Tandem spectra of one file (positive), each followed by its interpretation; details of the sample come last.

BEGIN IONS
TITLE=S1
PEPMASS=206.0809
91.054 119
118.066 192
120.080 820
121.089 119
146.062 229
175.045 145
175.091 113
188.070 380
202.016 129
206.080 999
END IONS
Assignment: Best ion formula, uncertain: C11H12NO3+. Possibly formed in the source. (p = 0.83). It comes off at 121 s.
Peak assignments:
- m/z 91.054 C7H7+
- m/z 118.066 C8H8N+ loss of C3H4O3
- m/z 120.080 C8H10N+ loss of C3H2O3
- m/z 188.070 C11H10NO2+ loss of H2O
- m/z 206.080 C11H12NO3+ precursor

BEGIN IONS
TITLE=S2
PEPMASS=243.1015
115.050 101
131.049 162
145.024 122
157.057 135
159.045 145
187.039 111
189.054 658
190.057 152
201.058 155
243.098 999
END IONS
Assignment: Mass differences fit C4H8 to 187.039. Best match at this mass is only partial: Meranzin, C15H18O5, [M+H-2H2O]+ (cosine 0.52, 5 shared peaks). It comes off at 144 s.

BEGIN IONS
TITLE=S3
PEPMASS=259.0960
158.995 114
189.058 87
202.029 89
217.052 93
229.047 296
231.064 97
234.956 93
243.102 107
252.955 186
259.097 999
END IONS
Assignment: Best ion formula, uncertain: C15H15O4+. It comes off at 123 s.

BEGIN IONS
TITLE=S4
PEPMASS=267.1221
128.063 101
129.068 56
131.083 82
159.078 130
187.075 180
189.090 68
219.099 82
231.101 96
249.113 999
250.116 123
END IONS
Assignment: Likely formula C14H18O5 ([M+H]+, ion C14H19O5+). This scan alone may not settle the call. (p = 0.91). It comes off at 132 s.
Peak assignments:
- m/z 187.075 C12H11O2+ loss of C2H8O3
- m/z 189.090 C12H13O2+ loss of C2H6O3
- m/z 231.101 C14H15O3+ loss of 2 H2O
- m/z 249.113 C14H17O4+ loss of H2O

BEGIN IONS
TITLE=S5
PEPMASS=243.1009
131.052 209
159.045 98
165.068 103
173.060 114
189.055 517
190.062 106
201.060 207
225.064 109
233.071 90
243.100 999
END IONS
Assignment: Composition C15H15O3+; not identified further. It comes off at 129 s.

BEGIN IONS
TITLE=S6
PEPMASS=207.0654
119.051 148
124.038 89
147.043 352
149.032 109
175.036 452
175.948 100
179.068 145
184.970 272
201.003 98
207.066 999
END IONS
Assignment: Composition C11H11O4+; not identified further. Possibly formed in the source. It comes off at 145 s.

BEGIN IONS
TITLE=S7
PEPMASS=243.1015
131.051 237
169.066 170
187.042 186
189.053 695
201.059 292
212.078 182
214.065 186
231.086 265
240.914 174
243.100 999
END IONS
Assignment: Composition C15H15O3+; not identified further. Much of the strong signal is not assigned to this ion. It comes off at 126 s.

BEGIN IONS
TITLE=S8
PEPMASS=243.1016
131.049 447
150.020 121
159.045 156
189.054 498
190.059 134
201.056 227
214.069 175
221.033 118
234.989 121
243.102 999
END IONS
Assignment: Composition C15H15O3+; not identified further. It comes off at 106 s.

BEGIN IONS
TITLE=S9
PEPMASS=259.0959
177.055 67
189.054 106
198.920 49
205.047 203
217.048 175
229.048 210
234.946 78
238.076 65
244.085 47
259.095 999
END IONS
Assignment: Likely formula C15H14O4 ([M+H]+, ion C15H15O4+). It comes off at 124 s.

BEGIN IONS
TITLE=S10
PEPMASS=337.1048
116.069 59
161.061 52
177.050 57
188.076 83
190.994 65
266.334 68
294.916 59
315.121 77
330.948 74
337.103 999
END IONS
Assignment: Best ion formula, uncertain: C18H18NaO5+. This scan alone may not settle the call. It comes off at 104 s.

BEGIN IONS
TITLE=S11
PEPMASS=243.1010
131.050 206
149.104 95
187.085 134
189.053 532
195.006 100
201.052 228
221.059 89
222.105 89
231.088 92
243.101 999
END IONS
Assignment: Composition C15H15O3+; not identified further. It comes off at 126 s.

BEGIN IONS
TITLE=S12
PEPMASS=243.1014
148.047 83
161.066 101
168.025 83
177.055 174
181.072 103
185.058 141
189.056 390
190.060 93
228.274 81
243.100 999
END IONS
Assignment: Composition C15H15O3+; not identified further. It comes off at 105 s.

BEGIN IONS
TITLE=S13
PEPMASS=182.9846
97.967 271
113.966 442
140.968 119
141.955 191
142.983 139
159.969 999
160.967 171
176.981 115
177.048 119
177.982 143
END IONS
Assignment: Reads as inorganic or metal-containing ion. (p = 0.80). It comes off at 110 s.

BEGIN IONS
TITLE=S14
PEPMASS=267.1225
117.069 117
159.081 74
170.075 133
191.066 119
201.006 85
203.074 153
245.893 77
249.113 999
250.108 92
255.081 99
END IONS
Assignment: Likely formula C14H18O5 ([M+H]+, ion C14H19O5+). This scan alone may not settle the call. (p = 0.91). It comes off at 133 s.
Peak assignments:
- m/z 117.069 C9H9+
- m/z 159.081 C11H11O+
- m/z 249.113 C14H17O4+ loss of H2O

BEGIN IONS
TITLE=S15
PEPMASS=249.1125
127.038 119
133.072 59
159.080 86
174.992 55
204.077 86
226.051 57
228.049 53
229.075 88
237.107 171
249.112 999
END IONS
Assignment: Best ion formula, uncertain: C14H17O4+. It comes off at 133 s.

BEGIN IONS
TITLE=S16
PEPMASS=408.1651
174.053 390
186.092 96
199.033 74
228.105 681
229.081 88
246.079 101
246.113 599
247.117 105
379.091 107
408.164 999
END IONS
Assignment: Best ion formula, uncertain: C20H26NO8+. It comes off at 106 s.

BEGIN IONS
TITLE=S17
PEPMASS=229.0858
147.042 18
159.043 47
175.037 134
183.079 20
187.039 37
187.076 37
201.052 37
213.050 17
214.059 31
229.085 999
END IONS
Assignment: Composition C14H13O3+; not identified further. It comes off at 124 s.

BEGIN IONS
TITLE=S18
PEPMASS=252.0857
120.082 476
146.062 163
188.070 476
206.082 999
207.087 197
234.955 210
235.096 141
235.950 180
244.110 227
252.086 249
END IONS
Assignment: Best ion formula, uncertain: C12H14NO5+. (p = 0.60). It comes off at 123 s.
Peak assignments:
- m/z 120.082 C8H10N+
- m/z 188.070 C11H10NO2+ loss of CH2O2 + H2O
- m/z 206.082 C11H12NO3+ loss of CH2O2
- m/z 252.086 C12H14NO5+ precursor

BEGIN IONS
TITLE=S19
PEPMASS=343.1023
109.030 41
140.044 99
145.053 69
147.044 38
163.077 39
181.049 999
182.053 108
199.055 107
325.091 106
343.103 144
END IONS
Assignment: Best ion formula, uncertain: C15H19O9+. Possibly formed in the source. (p = 0.77). It comes off at 140 s.
Peak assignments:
- m/z 109.030 C6H5O2+
- m/z 181.049 C9H9O4+
- m/z 325.091 C15H17O8+ loss of H2O
- m/z 343.103 C15H19O9+ precursor

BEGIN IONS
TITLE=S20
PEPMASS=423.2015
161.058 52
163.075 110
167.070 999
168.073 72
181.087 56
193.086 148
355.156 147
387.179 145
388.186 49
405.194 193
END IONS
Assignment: [M+H]+ of C22H30O8; best candidate, uncertain: 5,5'-Dimethoxysecoisolariciresinol, COc1cc(CC(CO)C(CO)Cc2cc(OC)c(O)c(OC)c2)cc(OC)c1O. Class: Dibenzylbutane lignans. (p = 0.57). It comes off at 141 s.
Peak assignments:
- m/z 163.075 C10H11O2+
- m/z 167.070 C9H11O3+
- m/z 181.087 C10H13O3+
- m/z 193.086 C11H13O3+
- m/z 355.156 C21H23O5+ loss of CH8O3
- m/z 387.179 C22H27O6+ loss of 2 H2O
Candidates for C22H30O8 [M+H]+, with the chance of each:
- 5,5'-Dimethoxysecoisolariciresinol, COc1cc(CC(CO)C(CO)Cc2cc(OC)c(O)c(OC)c2)cc(OC)c1O (0.57)
- other (0.43)

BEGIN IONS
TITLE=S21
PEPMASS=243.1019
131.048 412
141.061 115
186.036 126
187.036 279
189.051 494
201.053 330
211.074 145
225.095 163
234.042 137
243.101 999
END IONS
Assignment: Best ion formula, uncertain: C15H15O3+. It comes off at 116 s.

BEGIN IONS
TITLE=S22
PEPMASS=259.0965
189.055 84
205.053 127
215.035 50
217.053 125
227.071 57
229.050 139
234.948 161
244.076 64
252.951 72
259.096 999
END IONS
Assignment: Likely formula C15H14O4 ([M+H]+, ion C15H15O4+). It comes off at 125 s.

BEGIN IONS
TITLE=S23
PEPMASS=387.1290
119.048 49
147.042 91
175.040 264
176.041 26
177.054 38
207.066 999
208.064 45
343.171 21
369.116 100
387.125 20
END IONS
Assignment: [M+H]+ of C17H22O10; probably Sinapoylhexoside, COc1cc(C=CC(=O)OC2OC(CO)C(O)C(O)C2O)cc(OC)c1O or a near isomer. Class: Cinnamic acids and derivatives. (p = 0.77). It comes off at 114 s.
Peak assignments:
- m/z 119.048 C8H7O+
- m/z 175.040 C10H7O3+
- m/z 207.066 C11H11O4+
- m/z 369.116 C17H21O9+ loss of H2O
- m/z 387.125 C17H23O10+ precursor
Candidates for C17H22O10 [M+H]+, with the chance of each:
- COc1cc(C=CC(=O)OCC2OC(O)C(O)C(O)C2O)cc(OC)c1O (0.11)
- Sinapoylhexoside, COc1cc(C=CC(=O)OC2OC(CO)C(O)C(O)C2O)cc(OC)c1O (0.10)
- other (0.79)

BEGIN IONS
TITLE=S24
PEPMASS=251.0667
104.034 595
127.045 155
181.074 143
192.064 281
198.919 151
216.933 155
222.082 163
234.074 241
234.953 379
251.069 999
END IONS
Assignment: Best ion formula, uncertain: C14H12NaO3+. This ion alone may not settle the call. Much of the strong signal is not assigned to this ion. It comes off at 110 s.

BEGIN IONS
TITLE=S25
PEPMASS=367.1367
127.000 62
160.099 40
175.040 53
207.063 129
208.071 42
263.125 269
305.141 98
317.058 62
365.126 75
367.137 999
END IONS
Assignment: Best ion formula, uncertain: C16H24NaO8+. This scan alone may not settle the call. (p = 0.82). It comes off at 112 s.
Peak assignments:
- m/z 127.000 C3H4NaO4+
- m/z 175.040 C10H7O3+
- m/z 263.125 C13H20NaO4+
- m/z 367.137 C16H24NaO8+ precursor

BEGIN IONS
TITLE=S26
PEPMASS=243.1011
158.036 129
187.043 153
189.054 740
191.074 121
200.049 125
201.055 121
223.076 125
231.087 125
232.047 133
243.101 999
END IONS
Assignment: Best ion formula, uncertain: C15H15O3+. It comes off at 135 s.

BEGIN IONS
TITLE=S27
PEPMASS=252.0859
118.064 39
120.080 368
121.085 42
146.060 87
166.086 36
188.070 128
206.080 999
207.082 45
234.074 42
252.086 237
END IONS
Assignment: [M+H]+ of C12H13NO5, probably n-carboxyacetyl-d-phenylalanine, O=C(O)CC(=O)NC(Cc1ccccc1)C(=O)O. Class: Carboxylic acids and derivatives. (p = 0.74). It comes off at 122 s.
Peak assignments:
- m/z 120.080 C8H10N+ phenylalanine immonium
- m/z 146.060 C9H8NO+
- m/z 188.070 C11H10NO2+ loss of CH2O2 + H2O
- m/z 206.080 C11H12NO3+ loss of CH2O2
- m/z 234.074 C12H12NO4+ loss of H2O
- m/z 252.086 C12H14NO5+ precursor
Candidates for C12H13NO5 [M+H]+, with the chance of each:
- n-carboxyacetyl-d-phenylalanine, O=C(O)CC(=O)NC(Cc1ccccc1)C(=O)O (0.74)
- other (0.26)

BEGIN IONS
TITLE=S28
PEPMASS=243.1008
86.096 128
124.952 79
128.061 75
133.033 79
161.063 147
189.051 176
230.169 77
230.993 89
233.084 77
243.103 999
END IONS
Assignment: Small ions: 86.096 C5H12N+. Often a marker: 86.096 (leucine or isoleucine immonium); isomers are possible. It comes off at 109 s.

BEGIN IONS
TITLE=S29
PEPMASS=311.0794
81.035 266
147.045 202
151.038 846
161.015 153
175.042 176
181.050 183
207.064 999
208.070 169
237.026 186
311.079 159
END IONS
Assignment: Small ions: 81.035 C5H5O+. It comes off at 139 s.

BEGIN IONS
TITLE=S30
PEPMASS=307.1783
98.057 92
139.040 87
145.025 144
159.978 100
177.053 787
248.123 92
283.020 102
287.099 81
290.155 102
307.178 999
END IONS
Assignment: [M+H]+ of C15H22N4O3; a weak lead is Feruloyl agmatine, COc1cc(C=CC(=O)NCCCCNC(=N)N)ccc1O or something close to it. This scan alone may not settle the call. (p = 0.53). It comes off at 110 s.
Peak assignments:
- m/z 139.040 C7H7O3+
- m/z 177.053 C10H9O3+
- m/z 307.178 C15H23N4O3+ precursor
Candidates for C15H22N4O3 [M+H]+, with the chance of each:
- Feruloyl agmatine, COc1cc(C=CC(=O)NCCCCNC(=N)N)ccc1O (0.35)
- other (0.65)

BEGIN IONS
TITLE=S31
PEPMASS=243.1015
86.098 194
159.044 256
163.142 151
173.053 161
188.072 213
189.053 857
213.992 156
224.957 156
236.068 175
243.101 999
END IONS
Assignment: Best ion formula, uncertain: C15H15O3+. It comes off at 108 s.

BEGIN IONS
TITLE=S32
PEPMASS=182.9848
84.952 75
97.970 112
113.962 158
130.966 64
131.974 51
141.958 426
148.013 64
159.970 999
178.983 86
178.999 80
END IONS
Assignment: Reads as inorganic or metal-containing ion. (p = 0.80). It comes off at 105 s.

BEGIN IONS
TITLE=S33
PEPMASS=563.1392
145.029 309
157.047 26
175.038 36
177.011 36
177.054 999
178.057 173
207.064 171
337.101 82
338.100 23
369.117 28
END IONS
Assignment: Best ion formula, uncertain: C26H27O14+. (p = 0.82). It comes off at 144 s.
Peak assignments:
- m/z 145.029 C9H5O2+
- m/z 177.054 C10H9O3+
- m/z 207.064 C11H11O4+
Candidates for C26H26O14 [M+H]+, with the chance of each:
- COc1cc(C=CC(=O)OC(C(=O)O)C(O)C(OC(=O)C=Cc2ccc(O)c(OC)c2)C(O)C(=O)O)ccc1O (0.26)
- COc1cc(C=CC(=O)OC(C(=O)O)C(O)C(O)C(OC(=O)C=Cc2ccc(O)c(OC)c2)C(=O)O)ccc1O (in silico) (0.09)
- other (0.65)

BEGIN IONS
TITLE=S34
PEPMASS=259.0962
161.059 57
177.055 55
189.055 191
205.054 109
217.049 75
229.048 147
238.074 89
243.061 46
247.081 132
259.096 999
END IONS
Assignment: Composition C15H15O4+; not identified further. It comes off at 122 s.

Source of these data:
Source: Citrus sinensis
MS platform: maXis 4G
Preparation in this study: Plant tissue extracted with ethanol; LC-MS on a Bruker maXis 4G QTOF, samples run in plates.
Genotype: rootstock: Sour Orange
Strain: Parson Brown
Health: Survivor
Material: Budwood
Hlb disease rating: 1.5
Title: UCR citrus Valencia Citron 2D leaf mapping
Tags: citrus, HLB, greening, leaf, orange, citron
